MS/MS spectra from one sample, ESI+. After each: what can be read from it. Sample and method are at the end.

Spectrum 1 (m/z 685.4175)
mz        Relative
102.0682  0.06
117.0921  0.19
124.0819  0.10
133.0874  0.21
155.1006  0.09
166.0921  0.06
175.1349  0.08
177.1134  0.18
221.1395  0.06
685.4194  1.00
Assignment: No annotation. Eluted at 1304 s.

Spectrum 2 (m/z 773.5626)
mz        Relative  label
117.0915  1.00      C6H13O2+
124.0814  0.20
133.0864  0.80
155.1000  0.24
166.0922  0.28
175.1336  0.47
177.1127  0.54
199.1263  0.20
210.1184  0.21
221.1381  0.32
Assignment: C39H81O14+; most likely C39H80O14 as [M+H]+. No structure assigned. Class: Organooxygen compounds. (p = 0.79). Eluted at 1799 s.

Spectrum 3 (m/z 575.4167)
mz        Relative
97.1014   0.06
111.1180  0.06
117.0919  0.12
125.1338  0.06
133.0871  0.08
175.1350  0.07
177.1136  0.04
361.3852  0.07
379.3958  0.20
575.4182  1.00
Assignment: Fragments with one fitting formula: 125.1338 C9H17+, 111.1180 C8H15+, 97.1014 C7H13+. Candidate ion formulas, none certain: C31H59O9+ 0.37; C35H59O4S+ 0.24; C38H55O4+ 0.15. Eluted at 1329 s.

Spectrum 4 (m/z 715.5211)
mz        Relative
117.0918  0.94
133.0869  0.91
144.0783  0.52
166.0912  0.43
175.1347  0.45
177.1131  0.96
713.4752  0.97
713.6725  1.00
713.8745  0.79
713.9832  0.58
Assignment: Best ion formula, uncertain: C36H75O13+. Eluted at 1760 s.

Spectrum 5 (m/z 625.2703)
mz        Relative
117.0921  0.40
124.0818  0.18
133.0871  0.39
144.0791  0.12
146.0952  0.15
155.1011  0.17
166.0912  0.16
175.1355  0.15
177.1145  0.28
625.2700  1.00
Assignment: No annotation. Eluted at 1324 s.

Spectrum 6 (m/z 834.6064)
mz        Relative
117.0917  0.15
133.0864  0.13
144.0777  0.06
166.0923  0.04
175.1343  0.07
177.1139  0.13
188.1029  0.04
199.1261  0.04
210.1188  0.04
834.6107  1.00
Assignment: No annotation. Eluted at 1292 s.

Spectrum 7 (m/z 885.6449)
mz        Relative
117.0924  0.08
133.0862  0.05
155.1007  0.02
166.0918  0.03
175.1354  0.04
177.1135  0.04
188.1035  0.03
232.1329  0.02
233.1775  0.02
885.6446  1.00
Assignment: Unknown. Eluted at 1289 s.

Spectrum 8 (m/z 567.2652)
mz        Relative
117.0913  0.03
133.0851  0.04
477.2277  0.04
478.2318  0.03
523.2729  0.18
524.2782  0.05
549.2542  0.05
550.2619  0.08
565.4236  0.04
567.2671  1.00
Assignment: Precursor loses H2O to 549.2542, CO2 to 523.2729. Eluted at 1394 s.

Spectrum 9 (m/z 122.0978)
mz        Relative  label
106.0670  0.15      C7H8N+ (CH4 lost)
107.0705  0.07
122.0976  1.00      precursor
Assignment: [M+H]+ of C8H11N; a weak lead is N,N-Dimethylaniline, CN(C)c1ccccc1 or something close to it. Class: Pyridines and derivatives. (p = 0.58). Eluted at 1711 s.
Chance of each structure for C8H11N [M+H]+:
N,N-Dimethylaniline, CN(C)c1ccccc1 0.29
2,4,6-Trimethylpyridine, Cc1cc(C)nc(C)c1 0.05
not listed 0.66

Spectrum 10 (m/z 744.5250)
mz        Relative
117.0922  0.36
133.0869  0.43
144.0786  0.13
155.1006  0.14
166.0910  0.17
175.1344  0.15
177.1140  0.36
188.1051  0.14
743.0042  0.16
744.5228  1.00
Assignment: Candidate ion formulas, none certain: C40H75NO9P+ 0.17. Eluted at 1301 s.

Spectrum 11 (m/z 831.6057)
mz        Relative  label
117.0917  0.89      C6H13O2+
133.0868  1.00
166.0905  0.38
175.1344  0.53
177.1134  0.62
188.1061  0.28
199.1281  0.19
210.1163  0.20
221.1398  0.22
233.1766  0.19
Assignment: Best ion formula, uncertain: C42H87O15+. A better scan would help confirm this. (p = 0.72). Eluted at 1786 s.
Chance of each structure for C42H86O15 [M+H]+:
CC(O)COC(C)COC(C)COC(C)COC(C)COC(C)COC(C)COC(C)COC(C)COC(C)COC(C)COC(C)COC(C)COC(C)CO 0.11
not listed 0.89

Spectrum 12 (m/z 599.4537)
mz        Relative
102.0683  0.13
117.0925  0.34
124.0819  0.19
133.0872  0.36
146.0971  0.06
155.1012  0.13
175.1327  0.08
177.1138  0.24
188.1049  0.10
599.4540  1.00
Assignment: Unassigned. Eluted at 1314 s.

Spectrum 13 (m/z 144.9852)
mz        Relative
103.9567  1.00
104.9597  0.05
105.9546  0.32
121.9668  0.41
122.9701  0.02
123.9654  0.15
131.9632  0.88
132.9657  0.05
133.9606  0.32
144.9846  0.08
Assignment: Reads as inorganic or metal-containing ion. (p = 0.80). Eluted at 1712 s.

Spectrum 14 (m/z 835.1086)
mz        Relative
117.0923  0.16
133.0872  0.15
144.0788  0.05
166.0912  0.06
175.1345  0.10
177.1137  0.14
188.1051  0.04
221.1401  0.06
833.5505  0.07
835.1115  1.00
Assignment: Unknown. Eluted at 1286 s.

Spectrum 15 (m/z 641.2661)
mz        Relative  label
117.0921  0.07      C6H13O2+
124.0820  0.04
133.0871  0.10
144.0774  0.02
146.0948  0.04
155.1006  0.03
175.1354  0.03
177.1136  0.06
623.2534  0.06      C35H35N4O7+ (H2O lost)
641.2665  1.00      precursor
Assignment: C35H37N4O8+; most likely C35H36N4O8 as [M+H]+. No structure assigned. (p = 0.79). Eluted at 1272 s.

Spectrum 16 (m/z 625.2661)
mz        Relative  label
117.0919  0.15      C6H13O2+
124.0820  0.09
133.0871  0.15
175.1355  0.08
177.1143  0.09
589.2488  0.09      C35H33N4O5+ (2 H2O lost)
607.2599  0.35      C35H35N4O6+ (H2O lost)
608.2614  0.14
623.2884  0.07
625.2709  1.00      precursor
Assignment: Best ion formula, uncertain: C35H37N4O7+. A better scan would help confirm this. (p = 0.69). Eluted at 1356 s.

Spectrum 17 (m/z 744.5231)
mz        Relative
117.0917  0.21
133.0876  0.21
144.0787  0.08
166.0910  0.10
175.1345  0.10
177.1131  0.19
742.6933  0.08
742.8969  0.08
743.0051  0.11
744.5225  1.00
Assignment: Candidate ion formulas, none certain: C40H75NO9P+ 0.19. Eluted at 1333 s.

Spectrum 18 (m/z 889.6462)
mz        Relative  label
117.0913  1.00      C6H13O2+
133.0859  0.44
144.0769  0.19
166.0912  0.19
175.1351  0.41
177.1131  0.33
188.1038  0.27
210.1160  0.20
233.1756  0.24
254.1422  0.17
Assignment: C45H93O16+; most likely C45H92O16 as [M+H]+. No structure assigned. A better scan would help confirm this. (p = 0.77). Eluted at 1800 s.
Chance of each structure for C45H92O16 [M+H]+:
CC(O)COC(C)COC(C)COC(C)COC(C)COC(C)COC(C)COC(C)COC(C)COC(C)COC(C)COC(C)COC(C)COC(C)COC(C)CO 0.29
not listed 0.71

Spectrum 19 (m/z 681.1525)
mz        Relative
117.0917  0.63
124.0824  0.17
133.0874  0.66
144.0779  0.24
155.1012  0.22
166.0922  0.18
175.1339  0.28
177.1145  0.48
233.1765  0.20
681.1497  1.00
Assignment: Unknown. Eluted at 1338 s.

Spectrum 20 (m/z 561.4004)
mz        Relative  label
102.0687  0.05
117.0918  0.09      C6H13O2+
124.0820  0.05
133.0868  0.11
144.0788  0.02
155.1000  0.03
175.1352  0.04
177.1141  0.05
233.1770  0.02
561.4028  1.00      precursor
Assignment: [M+Na]+ of C28H58O9; a weak lead is Octaethylene glycol monododecyl ether, CCCCCCCCCCCCOCCOCCOCCOCCOCCOCCOCCOCCO or something close to it. (p = 0.51). Eluted at 1273 s.
Chance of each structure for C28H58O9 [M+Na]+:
Octaethylene glycol monododecyl ether, CCCCCCCCCCCCOCCOCCOCCOCCOCCOCCOCCOCCO 0.51
not listed 0.49

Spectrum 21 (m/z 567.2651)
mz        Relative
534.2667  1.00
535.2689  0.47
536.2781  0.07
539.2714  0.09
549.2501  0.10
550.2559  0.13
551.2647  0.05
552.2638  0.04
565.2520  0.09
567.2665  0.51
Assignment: Candidate ion formulas, none certain: C32H39O9+ 0.14. Eluted at 1568 s.

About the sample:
Source: Nostoc calcicola
Mass spectrometer: impact
Preparation in this study: Cyanobacterial extracts fractionated by activity-guided chromatography; bioactive fractions analysed by LC-HRMS/MS (Bruker impact QTOF) and GNPS dereplication.
Sample: fraction: BB6
Dataset: Fractionation of strain 142 and 5
